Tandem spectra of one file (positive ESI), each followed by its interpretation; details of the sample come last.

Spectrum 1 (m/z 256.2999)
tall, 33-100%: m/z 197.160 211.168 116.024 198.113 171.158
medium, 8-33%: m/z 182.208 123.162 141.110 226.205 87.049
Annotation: Best ion formula, uncertain: C17H38N+. Much of the strong signal is not assigned to this ion. RT = 28.4 min

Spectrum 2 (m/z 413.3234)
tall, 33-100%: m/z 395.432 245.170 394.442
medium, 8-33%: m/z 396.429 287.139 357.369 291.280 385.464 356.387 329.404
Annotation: Ion formula C22H46NaO5+; adduct and structure open. This ion alone may not settle the call. RT = 27.5 min

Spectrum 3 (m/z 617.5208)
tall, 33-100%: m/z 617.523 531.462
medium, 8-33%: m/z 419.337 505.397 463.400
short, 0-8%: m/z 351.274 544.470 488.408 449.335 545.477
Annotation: Likely inorganic or metal-containing ion. This scan alone may not settle the call. RT = 28.0 min

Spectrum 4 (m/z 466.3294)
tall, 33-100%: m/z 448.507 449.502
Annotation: Best ion formula, uncertain: C23H49NO6P+. This scan alone may not settle the call. Much of the strong signal is not assigned to this ion. RT = 27.4 min

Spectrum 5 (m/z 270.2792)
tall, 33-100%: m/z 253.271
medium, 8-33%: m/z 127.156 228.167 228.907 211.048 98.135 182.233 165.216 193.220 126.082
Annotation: Best ion formula, uncertain: C17H36NO+. This scan alone may not settle the call. Much of the strong signal is not assigned to this ion. RT = 27.4 min

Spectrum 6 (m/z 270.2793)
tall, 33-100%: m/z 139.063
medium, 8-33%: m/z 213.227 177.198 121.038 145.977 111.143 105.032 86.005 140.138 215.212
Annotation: Best ion formula, uncertain: C17H36NO+. This scan alone may not settle the call. Much of the strong signal is not assigned to this ion. RT = 28.4 min

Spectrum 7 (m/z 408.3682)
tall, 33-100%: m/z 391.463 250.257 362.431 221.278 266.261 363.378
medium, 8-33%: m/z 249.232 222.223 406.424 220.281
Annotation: Best ion formula, uncertain: C22H50NO5+. This ion alone may not settle the call. Much of the strong signal is not assigned to this ion. RT = 27.6 min

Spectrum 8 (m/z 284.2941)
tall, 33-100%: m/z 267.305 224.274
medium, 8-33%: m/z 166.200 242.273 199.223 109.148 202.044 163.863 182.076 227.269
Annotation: Best ion formula, uncertain: C18H38NO+. Much of the strong signal is not assigned to this ion. RT = 28.5 min

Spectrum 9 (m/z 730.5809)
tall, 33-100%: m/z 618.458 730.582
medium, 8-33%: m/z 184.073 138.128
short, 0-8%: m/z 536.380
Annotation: Tentative formulas, best first: C41H80NO9+, score 0.52. The first would be C41H79NO9 as [M+H]+. Assuming C41H80NO9+: peaks explained: 618.458 C33H64NO9+, 536.380 C27H54NO9+, 138.128 C9H16N+. RT = 28.1 min

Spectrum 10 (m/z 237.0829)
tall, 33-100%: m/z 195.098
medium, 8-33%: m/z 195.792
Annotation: Reads as calcium adduct ion (CaC8H21O3S+). This scan alone may not settle the call. RT = 27.9 min

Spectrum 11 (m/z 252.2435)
tall, 33-100%: m/z 138.139 153.181
medium, 8-33%: m/z 113.132 [C8H17+ (loss of C7H13N3)]
Annotation: Ion C15H30N3+, likely [M+H]+ of C15H29N3; structure open. This scan alone may not settle the call. RT = 28.5 min

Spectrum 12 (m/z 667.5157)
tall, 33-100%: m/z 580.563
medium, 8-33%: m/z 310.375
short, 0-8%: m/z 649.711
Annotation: Likely inorganic or metal-containing ion. This scan alone may not settle the call. RT = 27.6 min

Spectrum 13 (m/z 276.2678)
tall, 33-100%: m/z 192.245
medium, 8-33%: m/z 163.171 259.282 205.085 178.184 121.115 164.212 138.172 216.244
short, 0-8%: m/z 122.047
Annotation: Best ion formula, uncertain: C19H34N+. This scan alone may not settle the call. Much of the strong signal is not assigned to this ion. RT = 28.5 min

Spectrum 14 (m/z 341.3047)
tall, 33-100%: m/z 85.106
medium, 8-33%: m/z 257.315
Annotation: Best ion formula, uncertain: C21H41O3+. This scan alone may not settle the call. Much of the strong signal is not assigned to this ion. RT = 27.8 min

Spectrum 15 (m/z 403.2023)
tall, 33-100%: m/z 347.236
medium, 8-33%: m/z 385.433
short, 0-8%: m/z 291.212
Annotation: Best ion formula, uncertain: C23H32O4P+. This scan alone may not settle the call. Much of the strong signal is not assigned to this ion. RT = 28.0 min

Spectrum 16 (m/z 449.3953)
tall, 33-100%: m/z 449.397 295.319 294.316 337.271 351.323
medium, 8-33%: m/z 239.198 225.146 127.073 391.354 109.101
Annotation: Low-mass fragments fit 109.101 C8H13+. RT = 27.8 min

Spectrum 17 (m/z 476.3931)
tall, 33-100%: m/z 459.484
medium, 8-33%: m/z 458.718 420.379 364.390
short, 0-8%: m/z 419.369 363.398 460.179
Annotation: Best ion formula, uncertain: C26H54NO6+. This scan alone may not settle the call. Much of the strong signal is not assigned to this ion. RT = 27.9 min

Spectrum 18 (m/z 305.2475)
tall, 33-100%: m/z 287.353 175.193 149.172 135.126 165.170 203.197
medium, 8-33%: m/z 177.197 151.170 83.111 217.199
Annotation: Ion formula C20H33O2+; adduct and structure open. This scan alone may not settle the call. Much of the strong signal is not assigned to this ion. RT = 27.5 min

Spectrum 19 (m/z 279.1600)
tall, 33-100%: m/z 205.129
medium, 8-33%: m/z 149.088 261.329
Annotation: Best ion formula, uncertain: C16H23O4+. This scan alone may not settle the call. Much of the strong signal is not assigned to this ion. RT = 27.6 min

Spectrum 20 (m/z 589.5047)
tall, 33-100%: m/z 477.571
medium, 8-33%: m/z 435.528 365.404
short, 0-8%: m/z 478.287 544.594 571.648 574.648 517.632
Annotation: Likely inorganic or metal-containing ion. This scan alone may not settle the call. RT = 27.5 min

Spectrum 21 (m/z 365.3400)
tall, 33-100%: m/z 123.117 [C9H15+] 109.101 [C8H13+] 253.213 95.086 [C7H11+] 137.132 [C10H17+]
medium, 8-33%: m/z 307.299 [C21H39O+ (loss of C3H6O)] 151.148 [C11H19+] 323.331 [C22H43O+ (loss of C2H2O)] 97.101 [C7H13+] 111.117 [C8H15+]
Annotation: Ion C24H45O2+, likely [M+H]+ of C24H44O2; structure open. RT = 28.2 min

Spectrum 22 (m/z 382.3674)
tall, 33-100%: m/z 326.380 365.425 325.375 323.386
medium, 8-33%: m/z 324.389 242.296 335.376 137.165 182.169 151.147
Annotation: Best ion formula, uncertain: C24H48NO2+. RT = 28.6 min

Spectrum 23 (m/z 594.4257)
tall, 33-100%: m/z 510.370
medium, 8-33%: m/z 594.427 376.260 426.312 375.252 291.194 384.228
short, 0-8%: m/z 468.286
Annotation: Tentative formulas, best first: C34H61NO5P+, score 0.38; C36H56N3O4+, score 0.08. RT = 28.1 min

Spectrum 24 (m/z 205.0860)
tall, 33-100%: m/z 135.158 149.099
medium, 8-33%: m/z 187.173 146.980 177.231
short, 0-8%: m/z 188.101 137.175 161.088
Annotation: Best ion formula, uncertain: C12H13O3+. This scan alone may not settle the call. Much of the strong signal is not assigned to this ion. RT = 28.5 min

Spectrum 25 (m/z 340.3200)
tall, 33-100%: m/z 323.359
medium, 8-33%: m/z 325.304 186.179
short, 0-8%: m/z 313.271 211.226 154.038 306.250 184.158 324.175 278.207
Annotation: Best ion formula, uncertain: C21H42NO2+. This scan alone may not settle the call. Much of the strong signal is not assigned to this ion. RT = 27.9 min

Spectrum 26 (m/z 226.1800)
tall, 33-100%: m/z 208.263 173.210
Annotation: Ion formula C13H24NO2+; adduct and structure open. This scan alone may not settle the call. Much of the strong signal is not assigned to this ion. RT = 27.6 min

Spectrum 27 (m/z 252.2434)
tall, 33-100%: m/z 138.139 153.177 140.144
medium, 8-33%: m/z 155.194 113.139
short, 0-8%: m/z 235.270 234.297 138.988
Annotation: Ion formula C15H30N3+; adduct and structure open. This scan alone may not settle the call. RT = 27.3 min

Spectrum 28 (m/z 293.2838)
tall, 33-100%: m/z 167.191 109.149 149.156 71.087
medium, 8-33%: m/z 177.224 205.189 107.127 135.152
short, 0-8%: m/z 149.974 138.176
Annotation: Ion formula C20H37O+; adduct and structure open. This scan alone may not settle the call. Much of the strong signal is not assigned to this ion. RT = 27.9 min

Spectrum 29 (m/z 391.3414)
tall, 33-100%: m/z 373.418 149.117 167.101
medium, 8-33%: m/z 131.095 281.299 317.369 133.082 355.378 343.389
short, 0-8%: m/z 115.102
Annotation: Ion formula C22H47O5+; adduct and structure open. This scan alone may not settle the call. Much of the strong signal is not assigned to this ion. RT = 27.6 min

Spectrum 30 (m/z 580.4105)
tall, 33-100%: m/z 496.353 [C30H46N3O3+ (loss of C5H8O)]
medium, 8-33%: m/z 580.411 [C35H54N3O4+ (precursor)] 440.291 [C26H38N3O3+ (loss of C9H16O)]
Annotation: Best ion formula, uncertain: C35H54N3O4+. RT = 27.5 min

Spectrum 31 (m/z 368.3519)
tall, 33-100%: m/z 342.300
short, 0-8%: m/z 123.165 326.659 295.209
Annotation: Best ion formula, uncertain: C23H46NO2+. Much of the strong signal is not assigned to this ion. RT = 27.4 min

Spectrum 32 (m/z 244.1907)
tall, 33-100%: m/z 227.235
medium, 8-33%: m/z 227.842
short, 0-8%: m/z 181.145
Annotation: Best ion formula, uncertain: C13H26NO3+. Much of the strong signal is not assigned to this ion. RT = 27.7 min

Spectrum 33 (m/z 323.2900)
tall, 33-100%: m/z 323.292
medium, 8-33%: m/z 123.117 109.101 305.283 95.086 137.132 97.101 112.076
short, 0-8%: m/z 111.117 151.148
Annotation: Low-mass fragments fit 123.117 C9H15+, 111.117 C8H15+, 109.101 C8H13+, 97.101 C7H13+, 95.086 C7H11+. RT = 28.0 min

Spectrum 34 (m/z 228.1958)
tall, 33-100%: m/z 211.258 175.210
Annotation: Ion formula C13H26NO2+; adduct and structure open. Much of the strong signal is not assigned to this ion. RT = 27.5 min

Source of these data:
Sample origin: Homo sapiens
Instrument: LTQ Orbitrap Velos
Method: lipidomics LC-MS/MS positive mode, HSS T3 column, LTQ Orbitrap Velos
Material: primary human airway epithelial cells
Treatment: mock infection
Time: 24 h
Title: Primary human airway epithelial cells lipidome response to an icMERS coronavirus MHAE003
